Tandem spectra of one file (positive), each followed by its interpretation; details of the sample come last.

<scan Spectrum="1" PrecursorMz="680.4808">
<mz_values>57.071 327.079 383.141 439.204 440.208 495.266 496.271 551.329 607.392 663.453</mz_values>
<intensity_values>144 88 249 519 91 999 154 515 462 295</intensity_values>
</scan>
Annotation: [M+NH4]+ of C42H63O4P, probably Tris(2,4-di-tert-butylphenyl)phosphate, CC(C)(C)c1ccc(OP(=O)(Oc2ccc(C(C)(C)C)cc2C(C)(C)C)Oc2ccc(C(C)(C)C)cc2C(C)(C)C)c(C(C)(C)C)c1. Likely class: Organic phosphoric acids and derivatives. Confidence 0.84. Eluted at 14.6 min.
Chance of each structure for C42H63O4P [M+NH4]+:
0.84 Tris(2,4-di-tert-butylphenyl)phosphate, CC(C)(C)c1ccc(OP(=O)(Oc2ccc(C(C)(C)C)cc2C(C)(C)C)Oc2ccc(C(C)(C)C)cc2C(C)(C)C)c(C(C)(C)C)c1
0.16 not listed
Fragment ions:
m/z 663.453 C42H64O4P+ (loss of NH3)
m/z 607.392 C38H56O4P+ (loss of C4H11N)
m/z 551.329 C34H48O4P+ (loss of C8H19N)
m/z 495.266 C30H40O4P+ (loss of C12H27N)
m/z 439.204 C26H32O4P+
m/z 383.141 C22H24O4P+
m/z 57.071 C4H9+

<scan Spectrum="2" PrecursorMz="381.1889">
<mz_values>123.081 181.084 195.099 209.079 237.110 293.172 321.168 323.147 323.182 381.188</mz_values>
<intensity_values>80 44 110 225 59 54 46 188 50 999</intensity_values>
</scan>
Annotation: Ion formula probably C18H30NaO7+. Confidence 0.73. Eluted at 14.8 min.
Fragment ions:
m/z 381.188 C18H30NaO7+ (precursor)
m/z 323.182 C16H28NaO5+ (loss of C2H2O2)
m/z 321.168 C16H26NaO5+ (loss of C2H4O2)
m/z 293.172 C15H26NaO4+ (loss of C3H4O3)
m/z 237.110 C11H18NaO4+ (loss of C7H12O3)
m/z 209.079 C9H14NaO4+ (loss of C9H16O3)
m/z 195.099 C9H16NaO3+ (loss of C9H14O4)
m/z 181.084 C8H14NaO3+

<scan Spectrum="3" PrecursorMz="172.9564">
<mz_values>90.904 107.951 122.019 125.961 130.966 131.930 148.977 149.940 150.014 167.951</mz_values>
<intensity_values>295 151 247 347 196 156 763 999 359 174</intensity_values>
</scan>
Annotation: Likely inorganic or metal-containing ion. Confidence 0.80. Eluted at 15.0 min.

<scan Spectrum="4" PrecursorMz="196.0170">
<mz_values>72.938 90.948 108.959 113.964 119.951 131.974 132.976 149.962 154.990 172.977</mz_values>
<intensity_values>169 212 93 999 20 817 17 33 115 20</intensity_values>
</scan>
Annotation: Likely inorganic or metal-containing ion. Confidence 0.80. Eluted at 14.8 min.

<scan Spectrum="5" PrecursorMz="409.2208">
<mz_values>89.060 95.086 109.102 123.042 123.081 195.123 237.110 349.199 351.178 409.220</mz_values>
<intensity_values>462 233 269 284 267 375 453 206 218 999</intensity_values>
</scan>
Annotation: Ion C20H34NaO7+, likely [M+Na]+ of C20H34O7; structure open. This scan alone may not settle the call. Confidence 0.84. Eluted at 14.6 min.
Fragment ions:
m/z 409.220 C20H34NaO7+ (precursor)
m/z 349.199 C18H30NaO5+ (loss of C2H4O2)
m/z 237.110 C11H18NaO4+ (loss of C9H16O3)
m/z 195.123 C8H19O5+
m/z 123.042 C5H8NaO2+
m/z 109.102 C8H13+
m/z 95.086 C7H11+
m/z 89.060 C4H9O2+

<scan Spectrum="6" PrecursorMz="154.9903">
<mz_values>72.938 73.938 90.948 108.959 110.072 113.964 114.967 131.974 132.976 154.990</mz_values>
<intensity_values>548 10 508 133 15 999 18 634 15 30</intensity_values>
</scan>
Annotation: Likely inorganic or metal-containing ion. Confidence 0.80. Eluted at 15.0 min.

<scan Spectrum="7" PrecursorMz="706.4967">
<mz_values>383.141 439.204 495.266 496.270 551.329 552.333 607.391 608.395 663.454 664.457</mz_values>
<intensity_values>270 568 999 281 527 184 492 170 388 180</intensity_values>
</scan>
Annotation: No confident match or formula. Eluted at 14.6 min.

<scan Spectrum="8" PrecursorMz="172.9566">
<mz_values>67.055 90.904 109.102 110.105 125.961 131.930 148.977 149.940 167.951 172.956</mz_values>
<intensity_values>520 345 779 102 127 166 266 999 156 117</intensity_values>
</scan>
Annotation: Likely inorganic or metal-containing ion. This scan alone may not settle the call. Confidence 0.78. Eluted at 14.7 min.

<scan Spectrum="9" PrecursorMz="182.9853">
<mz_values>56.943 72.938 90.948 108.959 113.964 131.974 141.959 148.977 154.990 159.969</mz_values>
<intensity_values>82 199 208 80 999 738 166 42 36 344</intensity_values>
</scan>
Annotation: Likely inorganic or metal-containing ion. Confidence 0.80. Eluted at 15.0 min.

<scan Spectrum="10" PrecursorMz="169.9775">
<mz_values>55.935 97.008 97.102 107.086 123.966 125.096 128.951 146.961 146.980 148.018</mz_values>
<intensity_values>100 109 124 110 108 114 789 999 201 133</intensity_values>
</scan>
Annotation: Likely inorganic or metal-containing ion. Confidence 0.80. Eluted at 15.0 min.

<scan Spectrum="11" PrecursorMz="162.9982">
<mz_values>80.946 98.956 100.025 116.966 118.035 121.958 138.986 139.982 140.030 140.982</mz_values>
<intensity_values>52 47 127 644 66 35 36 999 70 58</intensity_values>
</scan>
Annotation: Likely inorganic or metal-containing ion. Confidence 0.80. Eluted at 15.3 min.

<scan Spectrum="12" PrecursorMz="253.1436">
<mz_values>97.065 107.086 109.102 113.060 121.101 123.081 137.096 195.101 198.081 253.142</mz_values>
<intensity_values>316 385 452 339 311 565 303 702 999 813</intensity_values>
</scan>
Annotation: Ion formula probably C14H21O4+. Confidence 0.60. Eluted at 14.6 min.
Chance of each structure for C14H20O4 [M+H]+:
0.10 Flavesone, CC(C)C(=O)C1C(=O)C(C)(C)C(=O)C(C)(C)C1=O
0.90 not listed
Fragment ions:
m/z 253.142 C14H21O4+ (precursor)
m/z 195.101 C11H15O3+ (loss of C3H6O)
m/z 113.060 C6H9O2+ (loss of C8H12O2)
m/z 109.102 C8H13+ (loss of C6H8O4)
m/z 107.086 C8H11+ (loss of C6H10O4)
m/z 97.065 C6H9O+ (loss of C8H12O3)

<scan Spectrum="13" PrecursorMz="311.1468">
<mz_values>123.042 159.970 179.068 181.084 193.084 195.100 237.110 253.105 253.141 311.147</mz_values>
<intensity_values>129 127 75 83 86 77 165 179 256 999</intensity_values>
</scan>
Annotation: Ion C14H24NaO6+, likely [M+Na]+ of C14H24O6; structure open. Confidence 0.89. Eluted at 14.8 min.
Fragment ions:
m/z 311.147 C14H24NaO6+ (precursor)
m/z 237.110 C11H18NaO4+ (loss of C3H6O2)
m/z 195.100 C9H16NaO3+ (loss of C5H8O3)
m/z 193.084 C9H14NaO3+ (loss of C5H10O3)
m/z 181.084 C8H14NaO3+ (loss of C6H10O3)
m/z 179.068 C8H12NaO3+ (loss of C6H12O3)
m/z 123.042 C5H8NaO2+ (loss of C9H16O4)

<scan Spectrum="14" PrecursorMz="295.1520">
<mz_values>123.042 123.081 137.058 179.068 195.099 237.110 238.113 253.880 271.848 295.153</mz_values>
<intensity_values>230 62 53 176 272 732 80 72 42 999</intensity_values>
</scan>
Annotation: Ion C14H24NaO5+, likely [M+Na]+ of C14H24O5; structure open. Confidence 0.78. Eluted at 14.8 min.
Chance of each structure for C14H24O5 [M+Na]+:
0.10 CC(CC1COC(C)(C)O1)C1OC(C)(C)OC1C=O
0.05 CC=CC1OC(C)(C)OC1C(O)C1COC(C)(C)O1
0.85 not listed
Fragment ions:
m/z 295.153 C14H24NaO5+ (precursor)
m/z 237.110 C11H18NaO4+ (loss of C3H6O)
m/z 195.099 C9H16NaO3+ (loss of C5H8O2)
m/z 179.068 C8H12NaO3+ (loss of C6H12O2)
m/z 137.058 C6H10NaO2+ (loss of C8H14O3)
m/z 123.042 C5H8NaO2+ (loss of C9H16O3)

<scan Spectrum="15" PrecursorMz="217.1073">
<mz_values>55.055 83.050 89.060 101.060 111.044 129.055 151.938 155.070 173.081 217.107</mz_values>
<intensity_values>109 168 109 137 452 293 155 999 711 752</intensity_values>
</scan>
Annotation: Tentatively Lactone G (AA-DEG), O=C1CCCCC(=O)OCCOCCO1 or a related isomer (C10H16O5, [M+H]+). Confidence 0.62. Eluted at 14.9 min.
Chance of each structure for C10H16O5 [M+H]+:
0.31 Lactone G (AA-DEG), O=C1CCCCC(=O)OCCOCCO1
0.69 not listed
Fragment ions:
m/z 217.107 C10H17O5+ (precursor)
m/z 173.081 C8H13O4+ (loss of C2H4O)
m/z 155.070 C8H11O3+ (loss of C2H6O2)
m/z 129.055 C6H9O3+ (loss of C4H8O2)
m/z 111.044 C6H7O2+ (loss of C4H10O3)
m/z 101.060 C5H9O2+ (loss of C5H8O3)
m/z 89.060 C4H9O2+ (loss of C6H8O3)
m/z 83.050 C5H7O+ (loss of C5H10O4)
m/z 55.055 C4H7+ (loss of C6H10O5)

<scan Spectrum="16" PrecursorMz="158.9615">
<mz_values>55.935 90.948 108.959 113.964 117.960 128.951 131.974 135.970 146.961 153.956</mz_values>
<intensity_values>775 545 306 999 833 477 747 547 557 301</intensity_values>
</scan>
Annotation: Likely inorganic or metal-containing ion. Confidence 0.80. Eluted at 15.0 min.

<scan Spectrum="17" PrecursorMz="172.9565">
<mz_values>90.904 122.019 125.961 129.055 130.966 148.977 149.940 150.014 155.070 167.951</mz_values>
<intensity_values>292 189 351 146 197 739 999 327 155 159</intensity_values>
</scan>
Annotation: Likely inorganic or metal-containing ion. Confidence 0.80. Eluted at 15.2 min.

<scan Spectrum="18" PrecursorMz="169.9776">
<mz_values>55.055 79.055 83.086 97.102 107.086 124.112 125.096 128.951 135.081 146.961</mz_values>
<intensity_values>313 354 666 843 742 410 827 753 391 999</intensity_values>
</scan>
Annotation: Likely inorganic or metal-containing ion. This scan alone may not settle the call. Confidence 0.78. Eluted at 14.7 min.

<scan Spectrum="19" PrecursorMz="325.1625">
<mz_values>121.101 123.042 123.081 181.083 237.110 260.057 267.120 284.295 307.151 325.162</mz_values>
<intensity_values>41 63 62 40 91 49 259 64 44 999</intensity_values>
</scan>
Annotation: Ion C15H26NaO6+, likely [M+Na]+ of C15H26O6; structure open. Confidence 0.81. Eluted at 14.8 min.
Fragment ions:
m/z 325.162 C15H26NaO6+ (precursor)
m/z 307.151 C15H24NaO5+ (loss of H2O)
m/z 267.120 C12H20NaO5+ (loss of C3H6O)
m/z 237.110 C11H18NaO4+ (loss of C4H8O2)
m/z 181.083 C8H14NaO3+ (loss of C7H12O3)
m/z 123.042 C5H8NaO2+

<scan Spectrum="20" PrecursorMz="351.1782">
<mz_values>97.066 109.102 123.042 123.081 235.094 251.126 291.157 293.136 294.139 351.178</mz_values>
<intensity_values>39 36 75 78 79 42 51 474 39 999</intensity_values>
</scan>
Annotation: Ion C17H28NaO6+, likely [M+Na]+ of C17H28O6; structure open. Confidence 0.81. Eluted at 14.8 min.
Fragment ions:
m/z 351.178 C17H28NaO6+ (precursor)
m/z 291.157 C15H24NaO4+ (loss of C2H4O2)
m/z 251.126 C12H20NaO4+ (loss of C5H8O2)
m/z 235.094 C11H16NaO4+ (loss of C6H12O2)
m/z 123.042 C5H8NaO2+
m/z 109.102 C8H13+
m/z 97.066 C6H9O+

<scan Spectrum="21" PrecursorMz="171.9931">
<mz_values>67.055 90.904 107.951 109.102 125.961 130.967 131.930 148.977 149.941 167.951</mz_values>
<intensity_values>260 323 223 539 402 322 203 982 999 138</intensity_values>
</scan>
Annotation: Likely inorganic or metal-containing ion. Confidence 0.80. Eluted at 14.8 min.

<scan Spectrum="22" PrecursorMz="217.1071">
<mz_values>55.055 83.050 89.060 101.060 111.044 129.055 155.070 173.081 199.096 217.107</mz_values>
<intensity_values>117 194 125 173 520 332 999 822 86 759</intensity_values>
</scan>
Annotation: Tentatively Lactone G (AA-DEG), O=C1CCCCC(=O)OCCOCCO1 or a related isomer (C10H16O5, [M+H]+). Confidence 0.63. Eluted at 15.3 min.
Chance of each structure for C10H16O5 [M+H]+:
0.31 Lactone G (AA-DEG), O=C1CCCCC(=O)OCCOCCO1
0.69 not listed
Fragment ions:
m/z 217.107 C10H17O5+ (precursor)
m/z 199.096 C10H15O4+ (loss of H2O)
m/z 173.081 C8H13O4+ (loss of C2H4O)
m/z 155.070 C8H11O3+ (loss of C2H6O2)
m/z 129.055 C6H9O3+ (loss of C4H8O2)
m/z 111.044 C6H7O2+ (loss of C4H10O3)
m/z 101.060 C5H9O2+ (loss of C5H8O3)
m/z 89.060 C4H9O2+ (loss of C6H8O3)
m/z 83.050 C5H7O+ (loss of C5H10O4)
m/z 55.055 C4H7+ (loss of C6H10O5)

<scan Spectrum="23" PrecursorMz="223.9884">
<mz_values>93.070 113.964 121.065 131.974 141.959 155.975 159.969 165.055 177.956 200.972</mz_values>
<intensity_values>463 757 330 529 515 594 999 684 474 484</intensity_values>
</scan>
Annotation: Likely inorganic or metal-containing ion. Confidence 0.80. Eluted at 15.0 min.

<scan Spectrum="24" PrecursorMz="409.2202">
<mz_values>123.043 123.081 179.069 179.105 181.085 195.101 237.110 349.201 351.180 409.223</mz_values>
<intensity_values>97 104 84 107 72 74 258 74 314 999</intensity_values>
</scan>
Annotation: Ion C20H34NaO7+, likely [M+Na]+ of C20H34O7; structure open. This scan alone may not settle the call. Confidence 0.83. Eluted at 14.8 min.
Fragment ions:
m/z 409.223 C20H34NaO7+ (precursor)
m/z 349.201 C18H30NaO5+ (loss of C2H4O2)
m/z 237.110 C11H18NaO4+ (loss of C9H16O3)
m/z 179.069 C8H12NaO3+

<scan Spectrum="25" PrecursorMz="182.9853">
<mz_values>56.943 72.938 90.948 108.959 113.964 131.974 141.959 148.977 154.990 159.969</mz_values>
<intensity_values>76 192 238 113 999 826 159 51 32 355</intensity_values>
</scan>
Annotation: Likely inorganic or metal-containing ion. Confidence 0.80. Eluted at 15.2 min.

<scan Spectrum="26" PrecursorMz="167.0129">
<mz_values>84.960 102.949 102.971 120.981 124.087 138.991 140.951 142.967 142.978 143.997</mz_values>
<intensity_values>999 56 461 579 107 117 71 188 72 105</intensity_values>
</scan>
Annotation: Likely inorganic or metal-containing ion. Confidence 0.80. Eluted at 15.1 min.

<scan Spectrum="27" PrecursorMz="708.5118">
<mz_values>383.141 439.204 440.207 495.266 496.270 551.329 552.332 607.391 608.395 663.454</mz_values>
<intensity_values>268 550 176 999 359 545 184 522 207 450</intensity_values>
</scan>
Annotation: Neutral losses: C2H7N to 663.454. Eluted at 14.6 min.

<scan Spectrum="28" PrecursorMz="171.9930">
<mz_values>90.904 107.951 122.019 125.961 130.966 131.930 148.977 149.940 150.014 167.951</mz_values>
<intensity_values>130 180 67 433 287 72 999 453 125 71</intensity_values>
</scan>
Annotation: Likely inorganic or metal-containing ion. Confidence 0.80. Eluted at 15.2 min.

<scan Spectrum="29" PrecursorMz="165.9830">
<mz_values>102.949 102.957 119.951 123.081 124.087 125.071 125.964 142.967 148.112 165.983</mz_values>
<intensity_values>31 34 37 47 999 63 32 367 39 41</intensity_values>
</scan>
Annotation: Likely inorganic or metal-containing ion. This scan alone may not settle the call. Confidence 0.78. Eluted at 14.7 min.

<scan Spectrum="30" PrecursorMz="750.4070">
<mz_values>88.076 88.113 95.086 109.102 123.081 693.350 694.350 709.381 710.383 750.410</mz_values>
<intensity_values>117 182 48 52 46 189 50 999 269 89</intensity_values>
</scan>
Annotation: Low-mass fragments fit 88.113 C5H14N+, 88.076 C4H10NO+. Tentative formulas, best first: C39H60NO13+ (100% of fragment height). Eluted at 14.6 min.

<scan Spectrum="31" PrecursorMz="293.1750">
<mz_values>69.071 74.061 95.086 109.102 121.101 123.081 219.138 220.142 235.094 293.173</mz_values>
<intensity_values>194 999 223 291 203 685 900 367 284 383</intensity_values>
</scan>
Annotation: Ion C17H25O4+, likely [M+H]+ of C17H24O4; structure open. Confidence 0.86. Eluted at 14.6 min.
Fragment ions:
m/z 293.173 C17H25O4+ (precursor)
m/z 219.138 C14H19O2+ (loss of C3H6O2)
m/z 109.102 C8H13+ (loss of C9H12O4)
m/z 95.086 C7H11+ (loss of C10H14O4)
m/z 69.071 C5H9+

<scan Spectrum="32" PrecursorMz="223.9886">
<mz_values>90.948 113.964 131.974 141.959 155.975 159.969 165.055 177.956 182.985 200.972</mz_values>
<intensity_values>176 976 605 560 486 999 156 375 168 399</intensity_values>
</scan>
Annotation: Likely inorganic or metal-containing ion. Confidence 0.80. Eluted at 14.7 min.

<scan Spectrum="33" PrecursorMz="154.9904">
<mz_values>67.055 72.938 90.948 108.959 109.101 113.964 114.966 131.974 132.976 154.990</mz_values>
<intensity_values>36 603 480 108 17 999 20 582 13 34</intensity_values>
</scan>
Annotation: Likely inorganic or metal-containing ion. Confidence 0.80. Eluted at 14.8 min.

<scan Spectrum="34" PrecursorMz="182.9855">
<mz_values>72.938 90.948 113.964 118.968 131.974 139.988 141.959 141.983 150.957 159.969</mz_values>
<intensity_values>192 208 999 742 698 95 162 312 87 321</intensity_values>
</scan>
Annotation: Likely inorganic or metal-containing ion. Confidence 0.80. Eluted at 14.7 min.

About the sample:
Source given for the study: environmental samples
Preparation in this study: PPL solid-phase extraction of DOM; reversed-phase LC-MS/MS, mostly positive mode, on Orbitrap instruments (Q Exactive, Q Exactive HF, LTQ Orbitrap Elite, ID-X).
Extract: PPL solid-phase extraction
Method: laboratory 12
Data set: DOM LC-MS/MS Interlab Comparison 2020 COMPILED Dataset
